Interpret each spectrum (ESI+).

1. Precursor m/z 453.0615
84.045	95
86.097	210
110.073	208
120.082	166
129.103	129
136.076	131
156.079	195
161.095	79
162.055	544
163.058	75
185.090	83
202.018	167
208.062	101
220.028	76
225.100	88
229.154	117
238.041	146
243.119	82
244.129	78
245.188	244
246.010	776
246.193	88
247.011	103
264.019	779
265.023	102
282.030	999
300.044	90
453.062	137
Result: Low-mass fragments fit 86.097 C5H12N+, 84.045 C4H6NO+. Commonly read as 86.097 (leucine or isoleucine immonium), though other structures fit. Candidate ion formulas, none certain: C18H17N2O10S+, score 0.24. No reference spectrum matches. RT 2.4 min.

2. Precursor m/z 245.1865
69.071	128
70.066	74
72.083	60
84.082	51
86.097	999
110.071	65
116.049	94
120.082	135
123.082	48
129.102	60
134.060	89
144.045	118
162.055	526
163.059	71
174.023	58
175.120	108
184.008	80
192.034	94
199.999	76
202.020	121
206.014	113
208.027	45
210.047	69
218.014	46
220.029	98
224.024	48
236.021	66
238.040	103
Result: Tentatively H-Leu-Ile-OH, CCC(C)C(NC(=O)C(N)CC(C)C)C(=O)O or a related isomer (C12H24N2O3, [M+H]+). Likely class: Carboxylic acids and derivatives. RT 2.5 min.
Possible structures for C12H24N2O3 [M+H]+ (probability): Isoleucylisoleucine, CCC(C)C(N)C(=O)NC(C(=O)O)C(C)CC, p=0.11; H-Leu-Ile-OH, CCC(C)C(NC(=O)C(N)CC(C)C)C(=O)O, p=0.04; something else, p=0.85
Fragment ions: 69.071 C5H9+; 70.066 C4H8N+; 72.083 C4H10N+; 84.082 C5H10N+; 86.097 C5H12N+; 116.049 C8H6N+; 120.082 C8H10N+; 123.082 C8H11O+; 129.102 C6H13N2O+; 134.060 C8H8NO+

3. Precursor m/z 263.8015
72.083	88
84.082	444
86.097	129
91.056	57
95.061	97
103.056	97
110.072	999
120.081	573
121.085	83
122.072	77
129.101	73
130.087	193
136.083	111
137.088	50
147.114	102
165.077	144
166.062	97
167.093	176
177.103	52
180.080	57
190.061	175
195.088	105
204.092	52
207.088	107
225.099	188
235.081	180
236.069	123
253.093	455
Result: Formula: undetermined. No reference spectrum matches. RT 2.5 min.

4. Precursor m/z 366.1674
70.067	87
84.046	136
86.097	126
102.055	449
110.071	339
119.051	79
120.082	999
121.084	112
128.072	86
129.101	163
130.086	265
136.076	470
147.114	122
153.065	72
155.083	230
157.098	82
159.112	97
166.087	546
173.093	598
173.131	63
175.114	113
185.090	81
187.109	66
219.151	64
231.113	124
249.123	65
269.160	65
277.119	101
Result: Tentatively Glu-Ala-Phe, CC(NC(=O)C(N)CCC(=O)O)C(=O)NC(Cc1ccccc1)C(=O)O or a related isomer (C17H23N3O6, [M+H]+). RT 2.5 min.
Possible structures for C17H23N3O6 [M+H]+ (probability): Glu-Ala-Phe, CC(NC(=O)C(N)CCC(=O)O)C(=O)NC(Cc1ccccc1)C(=O)O, p=0.59; something else, p=0.41
Fragment ions: 70.067 C4H8N+; 84.046 C4H6NO+; 86.097 C5H12N+; 102.055 C4H8NO2+; 110.071 C5H8N3+; 119.051 C8H7O+; 120.082 C8H10N+; 128.072 C6H10NO2+; 129.101 C6H13N2O+; 130.086 C6H12NO2+; 136.076 C8H10NO+; 147.114 C6H15N2O2+; 153.065 C7H9N2O2+; 155.083 C7H11N2O2+; 157.098 C7H13N2O2+; 159.112 C7H15N2O2+; 166.087 C9H12NO2+; 173.093 C7H13N2O3+; 173.131 C13H17+; 187.109 C8H15N2O3+; 219.151 C13H19N2O+; 231.113 C13H15N2O2+; 249.123 C13H17N2O3+; 277.119 C14H17N2O4+ (C3H7NO2 lost)

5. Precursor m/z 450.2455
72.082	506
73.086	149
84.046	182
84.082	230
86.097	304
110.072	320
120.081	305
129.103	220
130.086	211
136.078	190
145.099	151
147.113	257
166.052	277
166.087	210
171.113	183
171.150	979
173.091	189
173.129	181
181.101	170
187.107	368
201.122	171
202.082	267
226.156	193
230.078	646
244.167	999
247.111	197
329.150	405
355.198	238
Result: Low-mass fragments fit 86.097 C5H12N+, 84.082 C5H10N+, 84.046 C4H6NO+, 72.082 C4H10N+. Commonly read as 86.097 (leucine or isoleucine immonium), 84.082 (lysine or pipecolate immonium), 84.046 (glutamate or glutamine fragment), though other structures fit. Formula: undetermined. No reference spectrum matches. RT 2.6 min.

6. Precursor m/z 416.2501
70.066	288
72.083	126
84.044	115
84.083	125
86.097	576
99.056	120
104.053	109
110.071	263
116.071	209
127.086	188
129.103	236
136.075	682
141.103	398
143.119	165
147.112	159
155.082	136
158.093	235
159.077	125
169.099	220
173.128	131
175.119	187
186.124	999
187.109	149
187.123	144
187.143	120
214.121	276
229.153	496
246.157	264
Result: Best ion formula, uncertain: C18H34N5O6+. The call may need more than this one scan. RT 2.6 min.
Fragment ions: 70.066 C4H8N+; 84.044 C4H6NO+; 84.083 C5H10N+; 86.097 C5H12N+; 99.056 C4H7N2O+; 110.071 C5H8N3+; 116.071 C5H10NO2+; 127.086 C6H11N2O+; 129.103 C6H13N2O+; 136.075 C8H10NO+; 141.103 C7H13N2O+; 143.119 C7H15N2O+; 147.112 C6H15N2O2+; 155.082 C7H11N2O2+; 158.093 C6H12N3O2+; 159.077 C6H11N2O3+; 169.099 C8H13N2O2+; 173.128 C8H17N2O2+; 175.119 C6H15N4O2+; 186.124 C8H16N3O2+; 187.109 C8H15N2O3+; 187.123 C12H15N2+; 246.157 C9H20N5O3+

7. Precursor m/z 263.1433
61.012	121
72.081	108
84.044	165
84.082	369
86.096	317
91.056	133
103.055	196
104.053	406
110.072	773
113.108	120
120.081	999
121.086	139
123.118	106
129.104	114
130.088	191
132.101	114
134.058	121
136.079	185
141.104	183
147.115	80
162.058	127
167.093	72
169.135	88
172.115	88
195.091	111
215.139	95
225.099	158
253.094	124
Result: C11H23N2O3S+; most likely C11H22N2O3S as [M+H]+. No structure assigned. This scan alone may not settle the call. RT 2.6 min.
Possible structures for C11H22N2O3S [M+H]+ (probability): methionylisoleucine, CCC(C)C(NC(=O)C(N)CCSC)C(=O)O, p=0.29; CSCCC(N)C(=O)NC(C(=O)O)C(C)(C)C, p=0.04; Met-Leu, CSCCC(N)C(=O)NC(CC(C)C)C(=O)O, p=0.03; something else, p=0.64
Fragment ions: 61.012 C2H5S+; 72.081 C4H10N+; 84.044 C4H6NO+; 84.082 C5H10N+; 86.096 C5H12N+; 91.056 C7H7+; 103.055 C8H7+; 104.053 C4H10NS+; 113.108 C6H13N2+; 120.081 C8H10N+; 123.118 C9H15+; 129.104 C6H13N2O+; 130.088 C6H12NO2+; 132.101 C6H14NO2+; 136.079 C5H14NOS+; 141.104 C7H13N2O+; 147.115 C6H15N2O2+; 162.058 C6H12NO2S+; 169.135 C9H17N2O+ (C2H6O2S lost); 172.115 C9H18NS+ (C2H5NO3 lost); 215.139 C10H19N2O3+ (CH4S lost)

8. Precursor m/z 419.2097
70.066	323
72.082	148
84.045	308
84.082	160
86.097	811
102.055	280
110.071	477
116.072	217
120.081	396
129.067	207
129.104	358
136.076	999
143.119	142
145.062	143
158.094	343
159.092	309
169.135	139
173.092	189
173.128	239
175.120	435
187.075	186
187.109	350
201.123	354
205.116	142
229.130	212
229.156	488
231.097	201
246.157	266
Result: Best ion formula, uncertain: C17H31N4O8+. The call may need more than this one scan. RT 2.6 min.
Fragment ions: 70.066 C4H8N+; 72.082 C4H10N+; 84.045 C4H6NO+; 84.082 C5H10N+; 86.097 C5H12N+; 102.055 C4H8NO2+; 110.071 C5H8N3+; 116.072 C5H10NO2+; 120.081 C8H10N+; 129.067 C5H9N2O2+; 129.104 C6H13N2O+; 136.076 C8H10NO+; 143.119 C7H15N2O+; 145.062 C5H9N2O3+; 159.092 C10H11N2+; 169.135 C9H17N2O+; 173.092 C7H13N2O3+; 173.128 C8H17N2O2+; 175.120 C6H15N4O2+; 187.075 C12H11O2+; 187.109 C8H15N2O3+; 201.123 C9H17N2O3+; 229.130 C9H17N4O3+; 229.156 C11H21N2O3+

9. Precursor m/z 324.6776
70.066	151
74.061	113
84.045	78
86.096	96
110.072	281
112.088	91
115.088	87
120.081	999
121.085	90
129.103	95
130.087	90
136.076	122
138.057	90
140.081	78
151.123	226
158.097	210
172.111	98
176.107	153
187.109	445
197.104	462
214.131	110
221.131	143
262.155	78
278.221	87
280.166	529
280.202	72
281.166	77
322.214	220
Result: Low-mass fragments fit 115.088 C5H11N2O+, 86.096 C5H12N+, 84.045 C4H6NO+, 74.061 C3H8NO+, 70.066 C4H8N+. Commonly read as 70.066 (proline immonium), though other structures fit. Formula: undetermined. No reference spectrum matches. RT 2.6 min.

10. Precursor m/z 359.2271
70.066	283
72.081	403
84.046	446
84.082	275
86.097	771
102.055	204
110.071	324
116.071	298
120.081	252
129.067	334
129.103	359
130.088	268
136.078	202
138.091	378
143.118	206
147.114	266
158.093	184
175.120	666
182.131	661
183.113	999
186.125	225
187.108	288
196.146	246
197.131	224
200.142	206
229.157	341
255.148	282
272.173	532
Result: C16H31N4O5+; most likely C16H30N4O5 as [M+H]+. No structure assigned. RT 2.6 min.
Possible structures for C16H30N4O5 [M+H]+ (probability): Gln-Val-Leu, CC(C)CC(NC(=O)C(NC(=O)C(N)CCC(N)=O)C(C)C)C(=O)O, p=0.28; Gln-Val-Ile, CCC(C)C(NC(=O)C(NC(=O)C(N)CCC(N)=O)C(C)C)C(=O)O, p=0.08; something else, p=0.64
Fragment ions: 70.066 C4H8N+; 72.081 C4H10N+; 84.046 C4H6NO+; 84.082 C5H10N+; 86.097 C5H12N+; 102.055 C4H8NO2+; 110.071 C5H8N3+; 116.071 C5H10NO2+; 120.081 C8H10N+; 129.067 C5H9N2O2+; 129.103 C6H13N2O+; 130.088 C6H12NO2+; 136.078 C8H10NO+; 138.091 C8H12NO+; 143.118 C7H15N2O+; 147.114 C6H15N2O2+; 158.093 C6H12N3O2+; 175.120 C6H15N4O2+; 183.113 C9H15N2O2+; 186.125 C8H16N3O2+; 187.108 C8H15N2O3+; 196.146 C10H18N3O+; 229.157 C11H21N2O3+; 255.148 C11H19N4O3+

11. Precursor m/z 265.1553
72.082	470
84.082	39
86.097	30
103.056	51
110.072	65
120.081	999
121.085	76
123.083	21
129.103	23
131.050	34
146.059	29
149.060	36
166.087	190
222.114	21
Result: C14H21N2O3+; most likely C14H20N2O3 as [M+H]+. No structure assigned. Likely class: Carboxylic acids and derivatives. RT 2.6 min.
Possible structures for C14H20N2O3 [M+H]+ (probability): Valylphenylalanine, CC(C)C(N)C(=O)NC(Cc1ccccc1)C(=O)O, p=0.10; something else, p=0.90
Fragment ions: 72.082 C4H10N+; 103.056 C8H7+; 120.081 C8H10N+; 166.087 C9H12NO2+ (C5H9NO lost)

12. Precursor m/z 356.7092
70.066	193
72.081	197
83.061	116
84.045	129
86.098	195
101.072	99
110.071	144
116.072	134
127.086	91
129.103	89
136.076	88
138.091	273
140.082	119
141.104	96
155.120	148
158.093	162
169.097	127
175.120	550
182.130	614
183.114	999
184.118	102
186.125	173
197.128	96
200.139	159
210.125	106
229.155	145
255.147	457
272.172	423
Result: Low-mass fragments fit 141.104 C7H13N2O+, 116.072 C5H10NO2+, 101.072 C4H9N2O+, 86.098 C5H12N+, 83.061 C4H7N2+, 72.081 C4H10N+, 70.066 C4H8N+. Commonly read as 86.098 (leucine or isoleucine immonium), 70.066 (proline immonium), though other structures fit. Formula: undetermined. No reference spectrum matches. RT 2.6 min.

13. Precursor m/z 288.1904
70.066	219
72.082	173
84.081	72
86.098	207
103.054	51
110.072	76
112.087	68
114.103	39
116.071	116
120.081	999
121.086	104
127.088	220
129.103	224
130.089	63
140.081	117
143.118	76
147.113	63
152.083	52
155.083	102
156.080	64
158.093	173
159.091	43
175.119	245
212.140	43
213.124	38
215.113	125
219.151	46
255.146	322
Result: Low-mass fragments fit 116.071 C5H10NO2+, 86.098 C5H12N+, 84.081 C5H10N+, 72.082 C4H10N+, 70.066 C4H8N+. Commonly read as 86.098 (leucine or isoleucine immonium), 70.066 (proline immonium), though other structures fit. Candidate ion formulas, none certain: C13H26N3O4+, score 0.12. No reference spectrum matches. RT 2.7 min.

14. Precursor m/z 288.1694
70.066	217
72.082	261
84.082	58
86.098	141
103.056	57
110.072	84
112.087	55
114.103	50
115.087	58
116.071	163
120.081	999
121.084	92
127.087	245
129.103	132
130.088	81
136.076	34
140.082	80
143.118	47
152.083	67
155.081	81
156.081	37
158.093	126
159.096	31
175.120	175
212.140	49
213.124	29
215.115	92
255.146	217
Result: Low-mass fragments fit 116.071 C5H10NO2+, 115.087 C5H11N2O+, 86.098 C5H12N+, 84.082 C5H10N+, 72.082 C4H10N+, 70.066 C4H8N+. Commonly read as 70.066 (proline immonium), though other structures fit. Formula: undetermined. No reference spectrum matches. RT 2.7 min.

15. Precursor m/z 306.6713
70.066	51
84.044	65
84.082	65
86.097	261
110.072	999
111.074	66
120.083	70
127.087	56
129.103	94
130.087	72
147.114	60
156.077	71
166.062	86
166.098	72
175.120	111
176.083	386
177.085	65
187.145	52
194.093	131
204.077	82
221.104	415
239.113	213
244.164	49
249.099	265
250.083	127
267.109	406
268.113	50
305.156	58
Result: Low-mass fragments fit 86.097 C5H12N+, 84.082 C5H10N+, 70.066 C4H8N+. Commonly read as 86.097 (leucine or isoleucine immonium), though other structures fit. Formula: undetermined. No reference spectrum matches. RT 2.7 min.

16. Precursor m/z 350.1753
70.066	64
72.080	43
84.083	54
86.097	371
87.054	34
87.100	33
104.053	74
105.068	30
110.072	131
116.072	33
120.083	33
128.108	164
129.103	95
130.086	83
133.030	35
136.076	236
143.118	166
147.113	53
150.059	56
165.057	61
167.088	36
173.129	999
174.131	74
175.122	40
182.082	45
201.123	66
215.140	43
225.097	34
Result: C14H28N3O5S+; most likely C14H27N3O5S as [M+H]+. No structure assigned. Likely class: Carboxylic acids and derivatives. RT 2.7 min.
Possible structures for C14H27N3O5S [M+H]+ (probability): Ser-Leu-Met, CSCCC(NC(=O)C(CC(C)C)NC(=O)C(N)CO)C(=O)O, p=0.06; Ser-Ile-Met, CCC(C)C(NC(=O)C(N)CO)C(=O)NC(CCSC)C(=O)O, p=0.05; something else, p=0.89
Fragment ions: 70.066 C4H8N+; 72.080 C4H10N+; 86.097 C5H12N+; 104.053 C4H10NS+; 110.072 C5H8N3+; 128.108 C7H14NO+; 129.103 C6H13N2O+; 130.086 C6H12NO2+; 136.076 C8H10NO+; 143.118 C7H15N2O+; 147.113 C6H15N2O2+; 150.059 C5H12NO2S+; 165.057 C9H9O3+; 173.129 C8H17N2O2+; 175.122 C11H15N2+; 182.082 C9H12NO3+; 201.123 C9H17N2O3+; 215.140 C10H19N2O3+

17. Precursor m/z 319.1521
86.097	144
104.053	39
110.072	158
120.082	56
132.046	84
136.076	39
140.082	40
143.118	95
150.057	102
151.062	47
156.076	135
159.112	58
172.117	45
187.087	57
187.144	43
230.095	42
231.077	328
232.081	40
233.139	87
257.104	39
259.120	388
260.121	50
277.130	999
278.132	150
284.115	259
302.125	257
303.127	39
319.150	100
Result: Best ion formula, uncertain: C14H19N6O3+. This scan alone may not settle the call. RT 2.7 min.
Fragment ions: 86.097 C5H12N+; 110.072 C5H8N3+; 120.082 C8H10N+; 132.046 C8H6NO+; 143.118 C7H15N2O+; 150.057 C8H8NO2+; 156.076 C6H10N3O2+; 159.112 C7H15N2O2+; 187.087 C11H11N2O+; 230.095 C12H12N3O2+ (C2H7N3O lost); 231.077 C12H11N2O3+ (C2H8N4 lost); 233.139 C12H17N4O+ (C2H2N2O2 lost); 259.120 C13H15N4O2+ (CH4N2O lost); 277.130 C13H17N4O3+ (CH2N2 lost); 284.115 C14H14N5O2+ (H2O + NH3 lost); 302.125 C14H16N5O3+ (NH3 lost); 319.150 C14H19N6O3+ precursor

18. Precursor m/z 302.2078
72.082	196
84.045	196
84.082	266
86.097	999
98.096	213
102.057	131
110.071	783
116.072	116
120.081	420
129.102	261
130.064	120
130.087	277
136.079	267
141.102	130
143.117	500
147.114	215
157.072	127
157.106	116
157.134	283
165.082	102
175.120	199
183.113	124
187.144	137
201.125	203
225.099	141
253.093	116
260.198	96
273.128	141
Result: C14H28N3O4+; most likely C14H27N3O4 as [M+H]+. No structure assigned. This scan alone may not settle the call. RT 2.7 min.
Possible structures for C14H27N3O4 [M+H]+ (probability): Ala-Leu-Val, CC(C)CC(NC(=O)C(C)N)C(=O)NC(C(=O)O)C(C)C, p=0.10; Ala-Ile-Val, CCC(C)C(NC(=O)C(C)N)C(=O)NC(C(=O)O)C(C)C, p=0.09; something else, p=0.81
Fragment ions: 72.082 C4H10N+; 84.045 C4H6NO+; 84.082 C5H10N+; 86.097 C5H12N+; 98.096 C6H12N+; 102.057 C4H8NO2+; 110.071 C5H8N3+; 116.072 C5H10NO2+; 120.081 C8H10N+; 129.102 C6H13N2O+; 130.064 C9H8N+; 130.087 C6H12NO2+; 141.102 C7H13N2O+; 143.117 C7H15N2O+; 147.114 C6H15N2O2+; 157.134 C8H17N2O+; 183.113 C9H15N2O2+; 187.144 C9H19N2O2+; 201.125 C9H17N2O3+; 260.198 C12H26N3O3+ (C2H2O lost)

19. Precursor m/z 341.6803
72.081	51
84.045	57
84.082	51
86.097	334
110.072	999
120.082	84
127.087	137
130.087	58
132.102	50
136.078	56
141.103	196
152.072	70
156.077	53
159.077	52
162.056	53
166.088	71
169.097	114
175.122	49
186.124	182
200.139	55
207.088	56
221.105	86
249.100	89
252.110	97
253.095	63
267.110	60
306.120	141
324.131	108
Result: Low-mass fragments fit 86.097 C5H12N+, 84.082 C5H10N+, 72.081 C4H10N+. Commonly read as 86.097 (leucine or isoleucine immonium), though other structures fit. Formula: undetermined. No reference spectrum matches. RT 2.7 min.

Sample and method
Source: Mus musculus
Instrument: maXis
Study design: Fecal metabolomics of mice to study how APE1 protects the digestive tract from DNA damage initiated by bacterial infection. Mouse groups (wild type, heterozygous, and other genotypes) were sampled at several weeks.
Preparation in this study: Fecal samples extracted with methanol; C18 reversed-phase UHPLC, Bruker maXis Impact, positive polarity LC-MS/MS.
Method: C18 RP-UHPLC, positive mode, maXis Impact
Material: feces
Extract: methanol
Data set: SEED Mouse Fecal
Tags: mouse, fecal, SEED
MassIVE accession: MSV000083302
